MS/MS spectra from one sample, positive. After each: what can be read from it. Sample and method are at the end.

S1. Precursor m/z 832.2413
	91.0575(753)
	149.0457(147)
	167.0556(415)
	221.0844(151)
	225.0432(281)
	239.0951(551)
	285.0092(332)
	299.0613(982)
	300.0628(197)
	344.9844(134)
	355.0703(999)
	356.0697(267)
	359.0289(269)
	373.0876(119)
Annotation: Likely siloxane background ion. Retention 6.6 min.

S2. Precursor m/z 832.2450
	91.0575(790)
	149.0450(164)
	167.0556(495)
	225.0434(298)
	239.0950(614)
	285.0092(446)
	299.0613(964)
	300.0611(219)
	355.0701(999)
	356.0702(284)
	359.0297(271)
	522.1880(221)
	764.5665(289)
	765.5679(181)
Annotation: Likely siloxane background ion. Retention 7.0 min.

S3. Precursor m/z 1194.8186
	83.0493(99) "C5H7O+"
	107.0492(218) "C7H7O+ hydroxybenzyl"
	149.0597(110) "C9H9O2+"
	163.1118(386) "C11H15O+"
	205.1224(106) "C13H17O2+"
	219.1745(999) "C15H23O+ (piece *Cc1cc(C(C)(C)C)c(O)c(C(C)(C)C)c1)"
	220.1781(147)
	563.2277(508)
	564.2305(181)
	619.2903(268)
	675.3522(229) "C40H51O9+"
	729.2898(215) "C41H45O12+"
	731.4158(244) "C44H59O9+"
	732.4187(117)
Annotation: Likely Antioxidant 1010, CC(C)(C)c1cc(CCC(=O)OCC(COC(=O)CCc2cc(C(C)(C)C)c(O)c(C(C)(C)C)c2)(COC(=O)CCc2cc(C(C)(C)C)c(O)c(C(C)(C)C)c2)COC(=O)CCc2cc(C(C)(C)C)c(O)c(C(C)(C)C)c2)cc(C(C)(C)C)c1O (C73H108O12, [M+NH4]+). Retention 7.0 min.
Structure candidates for C73H108O12 [M+NH4]+, most likely first: Antioxidant 1010, CC(C)(C)c1cc(CCC(=O)OCC(COC(=O)CCc2cc(C(C)(C)C)c(O)c(C(C)(C)C)c2)(COC(=O)CCc2cc(C(C)(C)C)c(O)c(C(C)(C)C)c2)COC(=O)CCc2cc(C(C)(C)C)c(O)c(C(C)(C)C)c2)cc(C(C)(C)C)c1O (83%) | something else (17%)

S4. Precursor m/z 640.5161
	81.0700(140) "C6H9+"
	85.1021(83) "C6H13+"
	95.0857(111) "C7H11+"
	99.0813(74) "C6H11O+"
	109.1010(98) "C8H13+"
	293.1795(82)
	293.2104(999) "C18H29O3+"
	294.2147(231)
	313.2733(491) "C19H37O3+"
	314.2821(83)
	367.2489(154) "C21H35O5+"
	507.4022(127) "C31H55O5+ (loss of C6H15NO2)"
	605.4780(165) "C37H65O6+ (loss of H2O + NH3)"
	606.4919(75)
Annotation: C37H70NO7+; most likely C37H66O7 as [M+NH4]+. No structure assigned. Retention 6.4 min.

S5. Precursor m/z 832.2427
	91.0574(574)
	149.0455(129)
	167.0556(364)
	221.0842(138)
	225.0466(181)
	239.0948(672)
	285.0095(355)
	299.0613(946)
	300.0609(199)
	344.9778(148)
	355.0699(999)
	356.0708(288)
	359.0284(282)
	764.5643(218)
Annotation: Likely siloxane background ion. Retention 6.8 min.

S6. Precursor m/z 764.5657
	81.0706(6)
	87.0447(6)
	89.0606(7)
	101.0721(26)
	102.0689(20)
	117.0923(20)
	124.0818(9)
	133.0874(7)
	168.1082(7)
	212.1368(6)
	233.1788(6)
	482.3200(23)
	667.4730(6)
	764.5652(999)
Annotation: Best ion formula, uncertain: C42H79NNaO9+. A better scan would help confirm this. Retention 6.9 min.

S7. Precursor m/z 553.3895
	263.1978(43) "C15H28NaO2+"
	313.1801(999) "C15H30NaO3S+"
	314.1833(201)
	315.1783(46)
	553.3895(490) "C30H58NaO5S+ precursor"
Annotation: C30H58NaO5S+; most likely C30H58O5S as [M+Na]+. No structure assigned. Retention 6.6 min.
Structure candidates for C30H58O5S [M+Na]+, most likely first: Didodecyl 3,3'-sulphinylbispropionate, CCCCCCCCCCCCOC(=O)CC[S+]([O-])CCC(=O)OCCCCCCCCCCCC (37%) | something else (63%)

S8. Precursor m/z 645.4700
	75.0443(307) "C3H7O2+"
	81.0708(107) "C6H9+"
	89.0607(88)
	107.0866(83) "C8H11+"
	109.1025(99)
	119.0868(105)
	145.1028(82)
	165.1273(190) "C11H17O+"
	177.0572(103)
	205.1621(114)
	333.2034(396) "C18H30NaO4+"
	334.2124(121)
	389.2371(226)
	645.4706(999) "C37H66NaO7+ precursor"
Annotation: Best ion formula, uncertain: C37H66NaO7+. A better scan would help confirm this. Retention 6.5 min.
Structure candidates for C37H66O7 [M+Na]+, most likely first: Bullatacin, CCCCCCCCCCC(O)C1CCC(C2CCC(C(O)CCCCCCCCCCC(O)CC3=CC(C)OC3=O)O2)O1 (18%) | Squamocin, CCCCCCC(O)CCCC(O)C1CCC(C2CCC(C(O)CCCCCCCCCCCCC3=CC(C)OC3=O)O2)O1 (7%) | Bullatacinone, CCCCCCCCCCC(O)C1CCC(C2CCC(C(O)CCCCCCCCCCC3CC(CC(C)=O)C(=O)O3)O2)O1 (4%) | something else (71%)

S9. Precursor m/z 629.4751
	75.0444(291) "C3H7O2+"
	81.0705(33) "C6H9+"
	89.0602(35)
	91.0582(37)
	109.1022(35) "C8H13+"
	165.1299(97)
	205.1623(37)
	299.0631(30)
	313.2772(30)
	317.2081(314) "C18H30NaO3+"
	318.2159(32)
	355.0767(31)
	373.2424(110)
	629.4747(999) "C37H66NaO6+ precursor"
Annotation: Best ion formula, uncertain: C37H66NaO6+. Retention 6.9 min.

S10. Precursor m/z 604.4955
	75.1000(493)
	85.1013(278) "C6H13+"
	93.0708(208) "C7H9+"
	95.0865(220) "C7H11+"
	105.0006(471)
	107.0866(172) "C8H11+"
	111.0817(164)
	113.0974(213)
	165.1276(308) "C11H17O+"
	277.2159(999) "C18H29O2+"
	278.2188(275)
	309.2424(364) "C19H33O3+"
	327.1995(180)
	520.4485(193) "C33H60O4+•"
Annotation: C37H66NO5+; most likely C37H62O5 as [M+NH4]+. No structure assigned. Retention 6.6 min.

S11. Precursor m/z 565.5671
	281.2946(346) "C18H37N2+"
	282.2781(999) "C18H36NO+"
	283.2814(197)
	299.3047(233) "C18H39N2O+"
	300.3125(61)
	309.3260(341) "C20H41N2+"
	310.2764(45)
	310.3087(939)
	311.3142(262)
	327.3363(206) "C20H43N2O+"
	328.3454(81)
	565.5660(186) "C36H73N2O2+ precursor"
Annotation: Likely N-[2-(hexadecanoylamino)ethyl]octadecanamide, CCCCCCCCCCCCCCCCCC(=O)NCCNC(=O)CCCCCCCCCCCCCCC or a close isomer (C36H72N2O2, [M+H]+). Retention 6.9 min.
Structure candidates for C36H72N2O2 [M+H]+, most likely first: N-[2-(hexadecanoylamino)ethyl]octadecanamide, CCCCCCCCCCCCCCCCCC(=O)NCCNC(=O)CCCCCCCCCCCCCCC (73%) | something else (27%)

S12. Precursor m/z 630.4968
	75.0444(130) "C3H7O2+"
	123.0804(109) "C8H11O+"
	141.0565(103)
	151.0775(313)
	169.0496(424) "C8H9O4+"
	169.0861(120) "C9H13O3+"
	179.0705(71) "C10H11O3+"
	195.0651(398) "C10H11O4+"
	197.0808(302) "C10H13O4+"
	223.0604(302) "C11H11O5+"
	241.0708(999) "C11H13O6+"
	242.0741(119)
	297.1329(385) "C15H21O6+"
	315.1433(72) "C15H23O7+"
Annotation: C35H68NO8+; most likely C35H64O8 as [M+NH4]+. No structure assigned. Retention 6.5 min.

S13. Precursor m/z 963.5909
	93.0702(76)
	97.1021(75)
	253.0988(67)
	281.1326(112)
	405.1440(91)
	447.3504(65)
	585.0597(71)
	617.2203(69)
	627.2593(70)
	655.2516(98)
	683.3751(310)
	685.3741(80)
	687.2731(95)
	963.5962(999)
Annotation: Low-mass fragments fit 97.1021 C7H13+, 93.0702 C7H9+. Retention 6.7 min.

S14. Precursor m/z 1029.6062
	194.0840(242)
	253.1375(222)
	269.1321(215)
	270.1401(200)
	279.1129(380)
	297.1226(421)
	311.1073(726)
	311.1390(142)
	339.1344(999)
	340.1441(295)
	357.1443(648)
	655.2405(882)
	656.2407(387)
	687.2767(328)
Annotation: Unassigned. Retention 6.9 min.

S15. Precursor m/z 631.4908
	75.0443(92) "C3H7O2+"
	81.0708(60) "C6H9+"
	95.0863(51) "C7H11+"
	101.0718(58)
	107.0863(44) "C8H11+"
	109.1012(39) "C8H13+"
	119.0866(51) "C9H11+"
	165.1299(77)
	205.1614(26)
	293.1312(67)
	319.2247(104) "C18H32NaO3+"
	355.1335(71)
	375.2559(79)
	631.4891(999) "C37H68NaO6+ precursor"
Annotation: Best ion formula, uncertain: C37H68NaO6+. Retention 6.8 min.

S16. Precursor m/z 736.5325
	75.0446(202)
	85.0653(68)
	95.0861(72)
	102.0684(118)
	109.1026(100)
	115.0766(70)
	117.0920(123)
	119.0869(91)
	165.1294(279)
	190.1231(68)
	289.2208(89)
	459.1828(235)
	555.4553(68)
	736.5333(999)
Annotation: Best ion formula, uncertain: C40H75NNaO9+. A better scan would help confirm this. Retention 6.4 min.

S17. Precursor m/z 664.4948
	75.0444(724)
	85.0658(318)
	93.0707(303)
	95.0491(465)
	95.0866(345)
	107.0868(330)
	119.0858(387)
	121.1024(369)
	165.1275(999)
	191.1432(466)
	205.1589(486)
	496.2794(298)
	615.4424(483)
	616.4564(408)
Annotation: Low-mass fragments fit 119.0858 C9H11+, 95.0866 C7H11+, 93.0707 C7H9+, 85.0658 C5H9O+, 75.0444 C3H7O2+. Retention 6.5 min.

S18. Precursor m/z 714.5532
	94.0663(67)
	95.0867(70)
	102.0688(72)
	117.0926(61)
	119.0872(65)
	221.0849(103) "C15H11NO+•"
	249.0758(98) "C13H13O5+"
	250.2577(80)
	262.2527(999) "C18H32N+"
	263.2606(201)
	267.0863(125) "C13H15O6+"
	280.2683(86)
	516.4880(88)
	534.4987(70)
Annotation: A weak lead: HexCer 34:2;O3, C40H75NO9, [M+H]+. A better scan would help confirm this. Retention 6.4 min.

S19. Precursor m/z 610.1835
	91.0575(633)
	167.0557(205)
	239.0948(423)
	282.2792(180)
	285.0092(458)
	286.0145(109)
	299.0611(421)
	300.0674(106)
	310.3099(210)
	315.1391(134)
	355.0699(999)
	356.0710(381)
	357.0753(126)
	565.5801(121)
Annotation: Likely siloxane background ion. Retention 6.6 min.

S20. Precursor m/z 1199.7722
	92.0089(40)
	219.1744(999) "C15H23O+"
	220.1810(147)
	273.2256(47)
	274.8155(42)
	511.2794(41) "C32H40NaO4+"
	516.2675(38)
	1199.7881(164) "C73H108NaO12+ precursor"
Annotation: Tentatively Antioxidant 1010, CC(C)(C)c1cc(CCC(=O)OCC(COC(=O)CCc2cc(C(C)(C)C)c(O)c(C(C)(C)C)c2)(COC(=O)CCc2cc(C(C)(C)C)c(O)c(C(C)(C)C)c2)COC(=O)CCc2cc(C(C)(C)C)c(O)c(C(C)(C)C)c2)cc(C(C)(C)C)c1O (C73H108O12, [M+Na]+). Retention 7.0 min.
Structure candidates for C73H108O12 [M+Na]+, most likely first: Antioxidant 1010, CC(C)(C)c1cc(CCC(=O)OCC(COC(=O)CCc2cc(C(C)(C)C)c(O)c(C(C)(C)C)c2)(COC(=O)CCc2cc(C(C)(C)C)c(O)c(C(C)(C)C)c2)COC(=O)CCc2cc(C(C)(C)C)c(O)c(C(C)(C)C)c2)cc(C(C)(C)C)c1O (61%) | something else (39%)

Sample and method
Organism or sample type: Zea mays with Bacillus subtilis
MS platform: Q-Exactive
Preparation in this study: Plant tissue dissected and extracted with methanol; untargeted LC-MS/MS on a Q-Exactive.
Treatment: Bacillus subtilis inoculation
Extract: methanol
Material: corn plant tissue
Dataset: Corn-Bacillus Interaction V
